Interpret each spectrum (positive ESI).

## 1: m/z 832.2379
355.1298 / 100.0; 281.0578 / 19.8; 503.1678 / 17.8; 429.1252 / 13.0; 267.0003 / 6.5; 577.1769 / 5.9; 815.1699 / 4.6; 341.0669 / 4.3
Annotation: Reads as siloxane background ion. This scan alone may not settle the call. Confidence 0.93. RT 65.2 min.

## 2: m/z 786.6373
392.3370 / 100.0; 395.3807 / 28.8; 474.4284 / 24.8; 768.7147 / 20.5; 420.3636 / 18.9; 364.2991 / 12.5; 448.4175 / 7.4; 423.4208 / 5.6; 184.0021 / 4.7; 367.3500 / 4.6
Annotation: Ion formula C45H89NO7P+; adduct and structure open. This scan alone may not settle the call. RT 65.3 min.

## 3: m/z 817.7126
184.0155 / 100.0 (C7H7NO3P+); 799.8005 / 10.6; 676.7289 / 6.9
Annotation: Probably PE-Cer 45:0;O2, C47H97N2O6P, as [M+H]+. This scan alone may not settle the call. Confidence 0.74. RT 65.4 min.

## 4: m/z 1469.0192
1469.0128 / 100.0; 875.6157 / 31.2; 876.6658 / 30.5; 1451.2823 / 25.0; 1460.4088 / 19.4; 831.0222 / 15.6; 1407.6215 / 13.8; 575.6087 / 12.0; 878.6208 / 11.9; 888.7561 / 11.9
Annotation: Tentative composition C81H148NO17P2+. This scan alone may not settle the call. Much of the strong signal is not assigned to this ion. RT 65.5 min.

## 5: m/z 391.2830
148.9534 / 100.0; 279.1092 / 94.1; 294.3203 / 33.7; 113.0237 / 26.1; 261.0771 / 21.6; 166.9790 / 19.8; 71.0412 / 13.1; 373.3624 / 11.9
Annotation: Tentative composition C24H39O4+. This scan alone may not settle the call. Much of the strong signal is not assigned to this ion. RT 65.6 min.

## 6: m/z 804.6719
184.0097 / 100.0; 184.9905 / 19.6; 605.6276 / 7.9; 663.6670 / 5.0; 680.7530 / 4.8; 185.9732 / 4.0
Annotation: Tentative composition C46H93NO7P+. The selected precursor is its M+2 isotope peak. RT 65.6 min.

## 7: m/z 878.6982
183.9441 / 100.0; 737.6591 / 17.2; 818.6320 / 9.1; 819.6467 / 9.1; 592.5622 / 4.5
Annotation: Tentative composition C52H97NO7P+. This scan alone may not settle the call. Much of the strong signal is not assigned to this ion. RT 65.6 min.

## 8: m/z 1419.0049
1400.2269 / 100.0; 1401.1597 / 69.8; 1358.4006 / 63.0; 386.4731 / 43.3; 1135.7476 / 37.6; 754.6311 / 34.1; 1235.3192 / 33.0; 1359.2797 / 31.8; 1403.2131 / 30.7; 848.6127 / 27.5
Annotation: Tentative composition C77H146NO17P2+. This scan alone may not settle the call. Much of the strong signal is not assigned to this ion. RT 65.7 min.

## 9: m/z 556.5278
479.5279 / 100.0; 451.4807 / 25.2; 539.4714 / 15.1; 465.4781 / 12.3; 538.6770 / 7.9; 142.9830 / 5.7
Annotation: Tentative composition C34H70NO4+. This scan alone may not settle the call. RT 65.7 min.

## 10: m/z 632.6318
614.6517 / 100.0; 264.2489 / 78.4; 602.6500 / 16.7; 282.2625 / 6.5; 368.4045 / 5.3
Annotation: Ion formula C42H82NO2+; adduct and structure open. This scan alone may not settle the call. Much of the strong signal is not assigned to this ion. RT 65.7 min.

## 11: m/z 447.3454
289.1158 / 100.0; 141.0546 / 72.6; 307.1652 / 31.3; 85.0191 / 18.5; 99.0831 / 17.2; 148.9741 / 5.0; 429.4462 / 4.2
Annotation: Tentative composition C28H47O4+. Much of the strong signal is not assigned to this ion. RT 65.7 min.

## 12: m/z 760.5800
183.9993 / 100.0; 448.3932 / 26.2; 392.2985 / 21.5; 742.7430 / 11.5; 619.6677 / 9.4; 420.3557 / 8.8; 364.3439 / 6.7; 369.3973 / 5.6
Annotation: Tentative composition C42H83NO8P+. This scan alone may not settle the call. RT 65.7 min.

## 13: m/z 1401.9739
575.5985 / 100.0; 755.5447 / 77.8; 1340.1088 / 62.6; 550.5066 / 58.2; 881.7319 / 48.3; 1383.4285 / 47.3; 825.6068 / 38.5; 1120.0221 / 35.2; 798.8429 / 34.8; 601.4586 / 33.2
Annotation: Tentative composition C77H143O17P2+. Another ion of the same compound would help confirm this. Much of the strong signal is not assigned to this ion. RT 65.8 min.

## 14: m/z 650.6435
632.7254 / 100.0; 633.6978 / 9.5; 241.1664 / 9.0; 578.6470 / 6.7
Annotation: Tentative composition C42H84NO3+. RT 65.8 min.

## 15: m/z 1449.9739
274.9690 / 100.0 (C3H10NaO9P2+); 575.5027 / 46.2; 601.5182 / 45.2; 256.9584 / 12.7 (C3H8NaO8P2+); 573.4873 / 5.5; 95.0851 / 5.0 (C7H11+); 265.2523 / 5.0 (C18H33O+); 603.5335 / 4.9; 176.9922 / 4.3 (C3H7NaO5P+)
Annotation: Tentative composition C79H144NaO17P2+. Confidence 0.64. RT 65.8 min.

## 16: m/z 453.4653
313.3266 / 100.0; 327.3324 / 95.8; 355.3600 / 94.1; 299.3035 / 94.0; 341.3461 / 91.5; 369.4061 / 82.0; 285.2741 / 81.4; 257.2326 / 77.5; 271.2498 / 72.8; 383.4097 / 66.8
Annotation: Tentative composition C30H61O2+. Much of the strong signal is not assigned to this ion. RT 65.9 min.

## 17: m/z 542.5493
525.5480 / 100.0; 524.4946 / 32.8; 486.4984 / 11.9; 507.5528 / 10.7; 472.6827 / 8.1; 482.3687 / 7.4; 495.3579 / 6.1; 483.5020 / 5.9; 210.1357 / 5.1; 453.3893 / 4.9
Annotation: Tentative composition C34H72NO3+. Confidence 0.55. RT 65.9 min.

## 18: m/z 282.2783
282.2788 / 100.0 (precursor); 247.2418 / 35.8 (C18H31+ (H2O + NH3 lost)); 265.2522 / 30.9 (C18H33O+ (NH3 lost)); 97.1008 / 13.1 (C7H13+); 135.1167 / 11.7 (C10H15+); 149.1322 / 11.1 (C11H17+); 111.1166 / 10.3 (C8H15+); 114.0911 / 10.2 (C6H12NO+); 128.1068 / 9.1 (C7H14NO+); 95.0851 / 8.3 (C7H11+)
Annotation: Tentatively the lipid FA 18:1 amide (C18H35NO, [M+H]+). Confidence 0.61. RT 65.9 min.

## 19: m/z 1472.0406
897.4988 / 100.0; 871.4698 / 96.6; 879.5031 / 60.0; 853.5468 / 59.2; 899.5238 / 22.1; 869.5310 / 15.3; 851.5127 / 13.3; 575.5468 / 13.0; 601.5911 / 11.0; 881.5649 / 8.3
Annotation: Tentative composition C81H150NO17P2+. The selected precursor is its M+1 isotope peak. RT 66.0 min.

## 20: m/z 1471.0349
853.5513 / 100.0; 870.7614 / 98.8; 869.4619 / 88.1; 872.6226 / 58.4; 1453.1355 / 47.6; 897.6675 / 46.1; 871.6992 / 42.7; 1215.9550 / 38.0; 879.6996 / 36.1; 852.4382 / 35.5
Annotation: Tentative composition C81H150NO17P2+. Much of the strong signal is not assigned to this ion. RT 66.0 min.

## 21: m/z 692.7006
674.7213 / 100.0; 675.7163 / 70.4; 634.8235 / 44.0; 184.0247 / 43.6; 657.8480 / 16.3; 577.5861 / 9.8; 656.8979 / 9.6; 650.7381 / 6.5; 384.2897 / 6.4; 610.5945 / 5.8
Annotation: Reads as inorganic or metal-containing ion. Confidence 0.65. RT 66.0 min.

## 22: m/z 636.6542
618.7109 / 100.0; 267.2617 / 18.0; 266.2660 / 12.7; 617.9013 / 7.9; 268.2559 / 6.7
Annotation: Reads as inorganic or metal-containing ion. This scan alone may not settle the call. Confidence 0.78. RT 66.0 min.

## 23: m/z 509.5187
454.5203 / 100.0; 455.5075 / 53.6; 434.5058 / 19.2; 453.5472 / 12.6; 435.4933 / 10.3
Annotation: Reads as inorganic or metal-containing ion. This scan alone may not settle the call. Confidence 0.78. RT 66.0 min.

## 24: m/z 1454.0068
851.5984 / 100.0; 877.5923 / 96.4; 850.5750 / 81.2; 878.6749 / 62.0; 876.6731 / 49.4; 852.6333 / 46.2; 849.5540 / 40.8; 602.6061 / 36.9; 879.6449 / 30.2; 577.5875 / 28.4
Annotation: Tentative composition C81H147O17P2+. Another ion of the same compound would help confirm this. Much of the strong signal is not assigned to this ion. RT 66.1 min.

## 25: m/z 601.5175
95.0852 / 100.0 (C7H11+); 601.5190 / 75.5 (precursor); 109.1009 / 63.8 (C8H13+); 121.1010 / 47.2 (C9H13+); 135.1167 / 41.9 (C10H15+); 123.1166 / 37.0 (C9H15+); 97.1008 / 32.0 (C7H13+); 93.0695 / 29.0 (C7H9+); 107.0853 / 27.1 (C8H11+); 149.1323 / 25.6 (C11H17+)
Annotation: C39H69O4+; most likely C39H70O5 as [M+H-H2O]+. No structure assigned. Confidence 0.84. RT 66.1 min.

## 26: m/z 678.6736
660.6652 / 100.0 (C44H86NO2+ (H2O lost)); 312.3259 / 92.9 (C20H42NO+); 294.3155 / 60.8 (C20H40N+); 296.3311 / 41.3 (C20H42N+); 642.6545 / 18.8 (C44H84NO+ (2 H2O lost)); 293.3033 / 18.4; 95.0852 / 15.6 (C7H11+); 292.3000 / 14.0 (C20H38N+); 284.2945 / 12.9 (C18H38NO+); 97.1009 / 10.4 (C7H13+)
Annotation: Tentatively the lipid Cer 44:1;O2 (C44H87NO3, [M+H]+). Confidence 0.65. RT 66.2 min.

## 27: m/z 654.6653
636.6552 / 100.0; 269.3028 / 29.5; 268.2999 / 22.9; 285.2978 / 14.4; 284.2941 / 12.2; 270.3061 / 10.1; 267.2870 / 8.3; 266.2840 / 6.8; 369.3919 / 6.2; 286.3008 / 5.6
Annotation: Tentative composition C42H86NO3+. The selected precursor is its M+2 isotope peak. RT 66.2 min.

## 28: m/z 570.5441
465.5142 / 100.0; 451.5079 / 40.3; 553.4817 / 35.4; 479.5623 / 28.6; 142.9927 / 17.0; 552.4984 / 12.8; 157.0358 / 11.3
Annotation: Tentative composition C35H72NO4+. This scan alone may not settle the call. RT 66.4 min.

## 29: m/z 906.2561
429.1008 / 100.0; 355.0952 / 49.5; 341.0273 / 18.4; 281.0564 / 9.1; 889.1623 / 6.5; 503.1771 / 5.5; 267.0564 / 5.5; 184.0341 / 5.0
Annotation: Reads as siloxane background ion. This scan alone may not settle the call. Confidence 0.93. RT 66.5 min.

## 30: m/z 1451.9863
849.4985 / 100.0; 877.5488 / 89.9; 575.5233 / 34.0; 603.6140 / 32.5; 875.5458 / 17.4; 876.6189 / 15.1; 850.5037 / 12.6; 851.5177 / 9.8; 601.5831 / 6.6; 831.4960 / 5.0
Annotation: Tentative composition C79H146NaO17P2+. This scan alone may not settle the call. Much of the strong signal is not assigned to this ion. RT 66.6 min.

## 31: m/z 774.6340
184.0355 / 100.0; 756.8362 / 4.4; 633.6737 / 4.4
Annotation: Tentative composition C44H89NO7P+. This scan alone may not settle the call. RT 66.7 min.

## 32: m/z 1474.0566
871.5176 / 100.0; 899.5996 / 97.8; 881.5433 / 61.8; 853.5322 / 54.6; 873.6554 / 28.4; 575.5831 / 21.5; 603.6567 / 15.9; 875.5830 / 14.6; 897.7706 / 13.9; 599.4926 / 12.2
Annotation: Tentative composition C81H152NO17P2+. The selected precursor is its M+1 isotope peak. RT 66.7 min.

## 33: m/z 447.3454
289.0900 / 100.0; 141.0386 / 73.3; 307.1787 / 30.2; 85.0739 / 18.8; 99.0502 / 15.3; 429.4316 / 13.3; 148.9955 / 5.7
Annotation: Tentative composition C28H47O4+. This scan alone may not settle the call. Much of the strong signal is not assigned to this ion. RT 66.7 min.

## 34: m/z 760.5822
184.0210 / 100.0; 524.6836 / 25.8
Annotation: Tentative composition C42H83NO8P+. RT 66.8 min.

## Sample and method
Organism: Homo sapiens
Acquired on: LTQ Orbitrap Velos
Sample metadata: treatment: MERS-CoV delta35 mutant infection; material: Calu-3 2B4 cells; method: lipidomics, positive mode; time: 12 hours
Project: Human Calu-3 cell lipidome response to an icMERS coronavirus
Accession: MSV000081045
